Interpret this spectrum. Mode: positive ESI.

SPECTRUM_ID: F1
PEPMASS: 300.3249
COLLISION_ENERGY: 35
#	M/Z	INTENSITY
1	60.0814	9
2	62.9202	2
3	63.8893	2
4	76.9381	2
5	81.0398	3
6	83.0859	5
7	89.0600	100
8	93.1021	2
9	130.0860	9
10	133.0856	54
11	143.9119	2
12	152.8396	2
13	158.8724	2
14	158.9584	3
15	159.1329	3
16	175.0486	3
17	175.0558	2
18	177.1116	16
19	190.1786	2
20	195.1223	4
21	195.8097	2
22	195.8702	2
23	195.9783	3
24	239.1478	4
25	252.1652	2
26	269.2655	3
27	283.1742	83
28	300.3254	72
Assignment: Best ion formula, uncertain: C19H42NO+. Another ion of the same compound would help confirm this. Much of the strong signal is not assigned to this ion. The spectrum may be mixed. Eluted at 93 s.

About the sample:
Acquired on: Thermo Q Exactive Orbitrap
Study design: Metabolite changes in the tectum of Xenopus laevis frogs were profiled after optic nerve crush injury, compared with sham surgery and uninjured controls. Tecta were collected 12 and 27 days after injury, with 3 tecta pooled per sample.
Sample metadata: run type: pooled QC; method: HILIC, positive ion mode; sample source: Tectum; chromatography: HILIC; Thermo Accucore Amide HILIC (150 x 2.1mm, 2.6um)
Data set: Metabolomic analysis of Axon Regeneration in Xenopus laevis Tectum
